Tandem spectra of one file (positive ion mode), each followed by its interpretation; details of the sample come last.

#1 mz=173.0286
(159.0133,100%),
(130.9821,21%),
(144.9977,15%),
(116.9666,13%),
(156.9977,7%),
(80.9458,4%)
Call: Reads as magnesium adduct ion (MgC4H6N4ONa+). A better scan would help confirm this. Confidence 0.82.

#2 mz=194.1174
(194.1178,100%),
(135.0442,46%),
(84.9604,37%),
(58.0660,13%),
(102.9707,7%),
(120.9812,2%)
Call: Fragments: 135.0442 C8H7O2+, 58.0660 C3H8N+. Tentatively (4-carboxyphenyl)methyl-trimethylazanium, C[N+](C)(C)Cc1ccc(C(=O)O)cc1 (C11H16NO2, [M]+). Confidence 0.53.
Chance of each structure for C11H16NO2 [M]+: (4-carboxyphenyl)methyl-trimethylazanium, C[N+](C)(C)Cc1ccc(C(=O)O)cc1 (0.53) | (3-carboxyphenyl)methyl-trimethylazanium, C[N+](C)(C)Cc1cccc(C(=O)O)c1 (0.05) | something else (0.42)

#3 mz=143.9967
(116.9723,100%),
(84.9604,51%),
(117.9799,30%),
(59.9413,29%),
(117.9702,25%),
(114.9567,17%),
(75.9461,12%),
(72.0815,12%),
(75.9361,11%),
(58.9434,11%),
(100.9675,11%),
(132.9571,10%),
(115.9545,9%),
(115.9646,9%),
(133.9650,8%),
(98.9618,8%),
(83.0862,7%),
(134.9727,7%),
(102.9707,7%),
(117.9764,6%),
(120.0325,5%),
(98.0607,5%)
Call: Reads as inorganic or metal-containing ion. Confidence 0.80.

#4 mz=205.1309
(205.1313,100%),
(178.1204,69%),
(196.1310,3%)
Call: Best ion formula, uncertain: C10H18N2NaO+. This spectrum alone may not be enough to confirm it. Confidence 0.75.

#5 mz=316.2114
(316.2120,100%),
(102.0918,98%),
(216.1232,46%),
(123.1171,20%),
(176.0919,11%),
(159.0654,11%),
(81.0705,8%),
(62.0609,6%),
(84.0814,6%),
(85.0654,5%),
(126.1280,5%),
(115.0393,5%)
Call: Peaks explained: 216.1232 C10H18NO4+, 176.0919 C7H14NO4+, 159.0654 C7H11O4+, 123.1171 C9H15+, 102.0918 C5H12NO+, 81.0705 C6H9+. Tentatively COC(=O)CCC(=O)OCCN1C(C)(C)CC(O)CC1(C)C (C16H29NO5, [M+H]+). Likely class: Fatty Acyls. Confidence 0.62.
Chance of each structure for C16H29NO5 [M+H]+: COC(=O)CCC(=O)OCCN1C(C)(C)CC(O)CC1(C)C (0.62) | C=C(CC(=O)OC)OOCCN1C(C)(C)CC(O)CC1(C)C (0.07) | COC(=O)CCC(=O)OCCN1C(C)(C)CCC(O)C1(C)C (0.05) | something else (0.26)

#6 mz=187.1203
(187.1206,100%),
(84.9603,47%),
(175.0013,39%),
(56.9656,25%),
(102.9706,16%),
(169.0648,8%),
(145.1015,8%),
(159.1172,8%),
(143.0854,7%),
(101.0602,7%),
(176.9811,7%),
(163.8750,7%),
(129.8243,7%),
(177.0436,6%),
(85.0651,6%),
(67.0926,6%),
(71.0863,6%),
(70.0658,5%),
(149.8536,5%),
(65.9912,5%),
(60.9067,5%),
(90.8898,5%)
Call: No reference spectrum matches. Formula: undetermined. Low-mass fragments fit 70.0658 C4H8N+.

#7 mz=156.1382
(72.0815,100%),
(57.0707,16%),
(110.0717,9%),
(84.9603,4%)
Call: Ion C9H18NO+, likely [M+H]+ of C9H17NO; structure open. Confidence 0.84.
Chance of each structure: Imagabalin, CCCC(C)CC(N)CC(=O)O as [M+H-H2O]+ (0.05) | 3-methyl-N-(2-methylprop-2-enyl)butanamide, C=C(C)CNC(=O)CC(C)C as [M+H]+ (0.03) | 1-pyrrolidin-1-ylpentan-1-one, CCCCC(=O)N1CCCC1 as [M+H]+ (0.03) | something else (0.89)

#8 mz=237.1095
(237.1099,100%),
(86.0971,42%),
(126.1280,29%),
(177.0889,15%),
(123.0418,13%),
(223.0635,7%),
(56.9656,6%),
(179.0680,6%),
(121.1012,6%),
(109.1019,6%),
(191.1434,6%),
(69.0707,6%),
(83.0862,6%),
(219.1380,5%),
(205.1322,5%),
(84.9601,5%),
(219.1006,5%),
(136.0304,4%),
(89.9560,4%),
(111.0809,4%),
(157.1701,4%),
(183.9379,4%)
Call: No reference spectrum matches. Formula: undetermined. Mass differences fit H2O to 219.1006, C2H4O2 to 177.0889. Low-mass fragments fit 121.1012 C9H13+, 109.1019 C8H13+, 83.0862 C6H11+.

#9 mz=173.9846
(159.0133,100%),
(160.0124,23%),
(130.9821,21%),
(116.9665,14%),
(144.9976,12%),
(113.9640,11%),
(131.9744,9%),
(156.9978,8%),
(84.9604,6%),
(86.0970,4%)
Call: Reads as inorganic or metal-containing ion. Confidence 0.80.

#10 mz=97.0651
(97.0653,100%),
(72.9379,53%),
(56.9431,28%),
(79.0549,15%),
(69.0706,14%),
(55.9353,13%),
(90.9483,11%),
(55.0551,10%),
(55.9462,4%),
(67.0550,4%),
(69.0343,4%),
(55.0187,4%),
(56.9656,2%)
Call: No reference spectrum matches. Formula: undetermined. Mass differences fit H2O to 79.0549, CO to 69.0706, C2H2O to 55.0551. Low-mass fragments fit 79.0549 C6H7+.

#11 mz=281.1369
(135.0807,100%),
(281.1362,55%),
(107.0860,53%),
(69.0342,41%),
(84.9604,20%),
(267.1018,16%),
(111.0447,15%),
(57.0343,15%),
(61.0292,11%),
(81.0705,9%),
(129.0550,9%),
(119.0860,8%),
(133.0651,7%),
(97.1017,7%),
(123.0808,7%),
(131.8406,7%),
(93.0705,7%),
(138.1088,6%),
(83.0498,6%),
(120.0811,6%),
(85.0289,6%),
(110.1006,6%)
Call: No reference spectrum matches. Formula: undetermined. Mass differences fit C6H10O4 to 135.0807. Low-mass fragments fit 135.0807 C9H11O+, 111.0447 C6H7O2+, 107.0860 C8H11+.

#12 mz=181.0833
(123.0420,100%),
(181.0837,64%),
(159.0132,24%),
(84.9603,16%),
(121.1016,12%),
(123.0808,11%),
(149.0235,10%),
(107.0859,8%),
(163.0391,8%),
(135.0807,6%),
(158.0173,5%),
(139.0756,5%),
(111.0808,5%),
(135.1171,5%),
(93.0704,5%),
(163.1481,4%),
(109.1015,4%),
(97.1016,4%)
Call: Fragment formulas: 123.0808 C8H11O+, 123.0420 C5H8NaO2+. Best ion formula, uncertain: C8H14NaO3+. Confidence 0.87.
Chance of each structure for C8H14O3 [M+Na]+: 1-hydroxypropyl 2-methylbut-2-enoate, CC=C(C)C(=O)OC(O)CC (0.27) | 4-hydroxy-4-methylheptane-2,6-dione, CC(=O)CC(C)(O)CC(C)=O (0.09) | 1-hydroxypropyl 3-methylbut-2-enoate, CCC(O)OC(=O)C=C(C)C (0.07) | 6-hydroxy-6-methylheptane-2,4-dione, CC(=O)CC(=O)CC(C)(C)O (0.06) | something else (0.51)

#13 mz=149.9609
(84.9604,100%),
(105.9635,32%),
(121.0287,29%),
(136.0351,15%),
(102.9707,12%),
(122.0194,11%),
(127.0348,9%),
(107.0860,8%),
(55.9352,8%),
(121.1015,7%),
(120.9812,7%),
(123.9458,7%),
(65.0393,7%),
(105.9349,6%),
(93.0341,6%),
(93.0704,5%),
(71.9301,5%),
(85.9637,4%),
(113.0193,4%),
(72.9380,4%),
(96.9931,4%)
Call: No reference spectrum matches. Formula: undetermined.

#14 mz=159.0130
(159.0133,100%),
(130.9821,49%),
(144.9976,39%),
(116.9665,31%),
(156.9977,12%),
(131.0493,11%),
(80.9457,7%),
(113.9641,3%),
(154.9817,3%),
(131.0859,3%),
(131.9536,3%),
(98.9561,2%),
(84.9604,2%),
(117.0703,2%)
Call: Reads as inorganic or metal-containing ion. Confidence 0.80.

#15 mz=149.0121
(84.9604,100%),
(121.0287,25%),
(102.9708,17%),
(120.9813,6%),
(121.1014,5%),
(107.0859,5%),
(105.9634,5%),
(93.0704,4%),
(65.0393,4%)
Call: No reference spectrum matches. Formula: undetermined. Mass differences fit C2H6O to 102.9708.

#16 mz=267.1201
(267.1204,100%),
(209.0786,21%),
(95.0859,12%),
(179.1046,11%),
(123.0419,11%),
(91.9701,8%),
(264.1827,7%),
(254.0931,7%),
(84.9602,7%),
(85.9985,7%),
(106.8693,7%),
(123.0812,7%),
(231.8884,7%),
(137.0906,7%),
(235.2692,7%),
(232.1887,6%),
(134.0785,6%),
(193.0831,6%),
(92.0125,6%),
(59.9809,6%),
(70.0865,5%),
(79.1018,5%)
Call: Best ion formula, uncertain: C12H20NaO5+. This spectrum alone may not be enough to confirm it.

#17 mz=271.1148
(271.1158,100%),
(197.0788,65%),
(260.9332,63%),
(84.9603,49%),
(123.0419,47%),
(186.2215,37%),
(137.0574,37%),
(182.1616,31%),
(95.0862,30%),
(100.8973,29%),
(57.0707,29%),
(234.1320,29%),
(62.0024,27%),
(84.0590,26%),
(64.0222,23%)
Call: Best ion formula, uncertain: C11H20NaO6+. This spectrum alone may not be enough to confirm it.

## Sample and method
Acquired on: Q Exactive
Preparation in this study: Chemical standards in plate wells, analysed by LC-MS/MS on a Q Exactive.
Run type: standard
Method: Q Exactive, re-run after instrument repair
Material: chemical standards (plate 2)
Project: MSMS-Chooser - GNPS00002 CORRECT
